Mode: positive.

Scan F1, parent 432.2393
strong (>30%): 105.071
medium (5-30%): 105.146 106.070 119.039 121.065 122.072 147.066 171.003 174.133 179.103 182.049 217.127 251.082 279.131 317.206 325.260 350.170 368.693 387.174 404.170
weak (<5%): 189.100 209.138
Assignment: Ion C24H34NO6+, likely [M+NH4]+ of C24H30O6; structure open. A better scan would help confirm this. tR 5.0 min.
Annotated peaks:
m/z 105.071 C8H9+
m/z 121.065 C8H9O+
m/z 147.066 C6H11O4+
m/z 209.138 C9H21O5+

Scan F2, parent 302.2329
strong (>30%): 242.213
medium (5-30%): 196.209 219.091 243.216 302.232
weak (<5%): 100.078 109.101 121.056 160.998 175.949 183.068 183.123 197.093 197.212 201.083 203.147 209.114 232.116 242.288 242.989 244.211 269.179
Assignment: Ion C16H32NO4+, likely [M+H]+ of C16H31NO4; structure open. tR 4.8 min.
Annotated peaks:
m/z 109.101 C8H13+ (C8H19NO4 lost)
m/z 242.213 C14H28NO2+ (C2H4O2 lost)
m/z 302.232 precursor

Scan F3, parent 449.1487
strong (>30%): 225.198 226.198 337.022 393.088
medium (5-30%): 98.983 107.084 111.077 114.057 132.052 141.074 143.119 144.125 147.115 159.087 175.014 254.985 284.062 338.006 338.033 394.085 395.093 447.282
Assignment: Mass differences fit C4H8 to 393.088. By mass alone: 143.119 C7H15N2O+. No confident formula. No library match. tR 4.8 min.

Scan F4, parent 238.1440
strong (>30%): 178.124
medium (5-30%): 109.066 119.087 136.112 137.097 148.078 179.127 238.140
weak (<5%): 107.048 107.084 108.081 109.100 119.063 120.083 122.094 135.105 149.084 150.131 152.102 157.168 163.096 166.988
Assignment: The ion is C13H20NO3+. A better scan would help confirm this. tR 4.6 min.

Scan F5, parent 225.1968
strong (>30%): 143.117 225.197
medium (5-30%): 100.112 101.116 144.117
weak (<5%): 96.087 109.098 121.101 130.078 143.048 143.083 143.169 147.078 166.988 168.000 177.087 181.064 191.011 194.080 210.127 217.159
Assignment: Tentatively Dicyclohexylurea, O=C(NC1CCCCC1)NC1CCCCC1 (C13H24N2O, [M+H]+). A better scan would help confirm this. tR 4.8 min.
Ranked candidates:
Dicyclohexylurea, O=C(NC1CCCCC1)NC1CCCCC1 as [M+H]+, p=62%
1-cyclohexyl-3-(6-hydroxyhexyl)urea, O=C(NCCCCCCO)NC1CCCCC1 as [M+H-H2O]+, p=3%
none of these, p=35%
Annotated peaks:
m/z 100.112 C6H14N+ (C7H11NO lost)
m/z 143.117 C7H15N2O+ (C6H10 lost)
m/z 225.197 precursor

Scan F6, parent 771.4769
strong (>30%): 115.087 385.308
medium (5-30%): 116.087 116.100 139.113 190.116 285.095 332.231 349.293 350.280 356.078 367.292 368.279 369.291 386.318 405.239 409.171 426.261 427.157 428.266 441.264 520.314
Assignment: By mass alone: 139.113 C9H15O+, 115.087 C5H11N2O+. No confident formula. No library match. tR 5.0 min.

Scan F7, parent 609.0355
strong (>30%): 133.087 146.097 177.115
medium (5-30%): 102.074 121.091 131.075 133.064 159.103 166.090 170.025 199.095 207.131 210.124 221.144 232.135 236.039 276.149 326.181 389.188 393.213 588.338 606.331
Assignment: By mass alone: 146.097 C10H12N+, 133.087 C6H13O3+. No confident formula. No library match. tR 4.2 min.

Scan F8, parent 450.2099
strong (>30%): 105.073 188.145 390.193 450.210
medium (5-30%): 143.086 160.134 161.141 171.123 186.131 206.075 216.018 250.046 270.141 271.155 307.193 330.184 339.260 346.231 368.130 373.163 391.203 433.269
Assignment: By mass alone: 161.141 C6H17N4O+, 143.086 C11H11+. No confident formula. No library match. tR 5.1 min.

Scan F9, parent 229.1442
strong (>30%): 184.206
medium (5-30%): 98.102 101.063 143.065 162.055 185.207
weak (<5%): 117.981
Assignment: The ion is C12H21O4+. A better scan would help confirm this. Some main peaks are unassigned, so the spectrum may be mixed. tR 4.6 min.

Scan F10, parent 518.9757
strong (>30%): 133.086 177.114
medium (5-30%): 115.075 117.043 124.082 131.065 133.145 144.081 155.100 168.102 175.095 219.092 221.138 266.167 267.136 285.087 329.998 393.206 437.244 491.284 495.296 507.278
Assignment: By mass alone: 144.081 C10H10N+, 133.145 C5H17N4+. No confident formula. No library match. tR 4.0 min.

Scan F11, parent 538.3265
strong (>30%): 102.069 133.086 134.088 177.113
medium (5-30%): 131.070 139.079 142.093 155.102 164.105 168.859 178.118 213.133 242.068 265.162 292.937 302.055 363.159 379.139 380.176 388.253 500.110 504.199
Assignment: No confident formula. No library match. tR 3.8 min.

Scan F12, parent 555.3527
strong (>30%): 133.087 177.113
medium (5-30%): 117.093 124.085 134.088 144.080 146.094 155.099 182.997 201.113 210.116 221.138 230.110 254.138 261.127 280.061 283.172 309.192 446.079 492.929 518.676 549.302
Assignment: Best ion formula, uncertain: C30H51O9+. tR 3.8 min.
Annotated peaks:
m/z 133.087 C6H13O3+
m/z 177.113 C8H17O4+
m/z 201.113 C10H17O4+
m/z 221.138 C10H21O5+
m/z 230.110 C18H14+•
m/z 261.127 C19H17O+
m/z 309.192 C14H29O7+

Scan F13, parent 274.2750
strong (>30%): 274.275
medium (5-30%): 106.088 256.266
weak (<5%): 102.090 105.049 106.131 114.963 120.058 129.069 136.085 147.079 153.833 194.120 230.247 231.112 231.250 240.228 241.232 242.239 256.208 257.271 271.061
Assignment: Best ion formula, uncertain: C16H36NO2+. A better scan would help confirm this. tR 4.9 min.

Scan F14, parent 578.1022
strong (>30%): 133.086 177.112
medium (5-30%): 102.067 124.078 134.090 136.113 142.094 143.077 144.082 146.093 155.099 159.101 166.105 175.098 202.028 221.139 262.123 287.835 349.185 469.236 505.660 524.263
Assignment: By mass alone: 144.082 C10H10N+, 136.113 C9H14N+. No confident formula. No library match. tR 4.4 min.

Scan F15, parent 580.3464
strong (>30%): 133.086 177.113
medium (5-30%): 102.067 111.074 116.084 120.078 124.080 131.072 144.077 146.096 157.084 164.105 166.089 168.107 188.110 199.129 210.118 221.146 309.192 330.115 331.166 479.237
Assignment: By mass alone: 146.096 C10H12N+. No confident formula. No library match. tR 3.8 min.

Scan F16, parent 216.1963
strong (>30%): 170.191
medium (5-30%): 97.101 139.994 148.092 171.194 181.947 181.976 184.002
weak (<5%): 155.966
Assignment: Best ion formula, uncertain: C12H26NO2+. A better scan would help confirm this. tR 4.3 min.
Annotated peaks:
m/z 97.101 C7H13+ (C5H13NO2 lost)
m/z 170.191 C11H24N+ (CH2O2 lost)

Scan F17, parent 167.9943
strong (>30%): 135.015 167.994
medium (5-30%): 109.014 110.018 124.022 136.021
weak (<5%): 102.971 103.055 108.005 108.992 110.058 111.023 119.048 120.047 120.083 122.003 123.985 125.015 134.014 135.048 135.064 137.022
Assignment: Ion C7H6NS2+, likely [M+H]+ of C7H5NS2; structure open. A better scan would help confirm this. tR 3.8 min.
Ranked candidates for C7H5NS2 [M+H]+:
2-Mercaptobenzothiazole, Sc1nc2ccccc2s1, p=44%
1,2,4-benzodithiazine, C1=Nc2ccccc2SS1, p=3%
none of these, p=53%
Annotated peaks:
m/z 110.018 C6H6S+•
m/z 124.022 C6H6NS+ (CS lost)
m/z 135.015 C7H5NS+•
m/z 136.021 C7H6NS+ (S lost)
m/z 167.994 precursor

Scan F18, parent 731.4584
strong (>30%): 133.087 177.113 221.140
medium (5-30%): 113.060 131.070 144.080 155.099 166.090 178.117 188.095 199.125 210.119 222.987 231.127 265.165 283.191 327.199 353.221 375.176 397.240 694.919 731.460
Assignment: By mass alone: 133.087 C6H13O3+. No confident formula. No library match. tR 4.0 min.

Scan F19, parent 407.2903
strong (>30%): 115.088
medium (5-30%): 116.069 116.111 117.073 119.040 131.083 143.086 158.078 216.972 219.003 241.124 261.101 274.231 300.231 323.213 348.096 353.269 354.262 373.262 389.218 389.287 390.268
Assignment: Best ion formula, uncertain: C23H39N2O4+. tR 4.9 min.
Annotated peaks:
m/z 115.088 C5H11N2O+
m/z 143.086 C11H11+
m/z 300.231 C20H30NO+ (C3H9NO3 lost)
m/z 323.213 C21H27N2O+ (C2H12O3 lost)
m/z 353.269 C21H37O4+ (C2H2N2 lost)
m/z 354.262 C20H36NO4+ (C3H3N lost)

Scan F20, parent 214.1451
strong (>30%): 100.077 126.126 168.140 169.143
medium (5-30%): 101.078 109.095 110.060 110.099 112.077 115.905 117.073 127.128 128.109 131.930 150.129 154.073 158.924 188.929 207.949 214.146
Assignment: Mass differences fit CH2O2 to 168.140, CH2O2 + H2O to 150.129. By mass alone: 150.129 C10H16N+, 112.077 C6H10NO+, 100.077 C5H10NO+. No confident formula. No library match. tR 3.9 min.

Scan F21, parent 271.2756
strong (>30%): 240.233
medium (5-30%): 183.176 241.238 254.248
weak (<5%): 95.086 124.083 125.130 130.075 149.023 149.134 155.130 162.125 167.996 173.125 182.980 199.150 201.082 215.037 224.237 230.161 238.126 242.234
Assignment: [M+H]+ of C16H34N2O; a weak lead is putrescine-C12:0, CCCCCCCCCCCC(=O)NCCCCN or something close to it. A better scan would help confirm this. tR 4.9 min.
Annotated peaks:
m/z 240.233 C15H30NO+ (CH5N lost)
m/z 254.248 C16H32NO+ (NH3 lost)

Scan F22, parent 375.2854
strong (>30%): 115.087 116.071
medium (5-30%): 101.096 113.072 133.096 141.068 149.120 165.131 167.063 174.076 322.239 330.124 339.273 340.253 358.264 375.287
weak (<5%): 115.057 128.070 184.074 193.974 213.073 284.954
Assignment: By mass alone: 116.071 C5H10NO2+, 115.087 C5H11N2O+, 113.072 C5H9N2O+. Candidate ion formulas, none certain: C19H39N2O5+ 0.19. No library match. tR 4.7 min.

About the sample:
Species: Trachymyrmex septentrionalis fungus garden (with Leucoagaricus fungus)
MS platform: maXis
Run details: material: fungus garden; health: healthy; method: UPLC C18 reversed phase, maXis Q-TOF, ESI positive; latitude and longitude as deposited: 34.58 N, 78.45 W; setting: North Carolina (colony collection site); extract: dichloromethane-methanol 2:1
Study: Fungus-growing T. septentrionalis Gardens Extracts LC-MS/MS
Tags: Trachymyrmex septentrionalis
Accession: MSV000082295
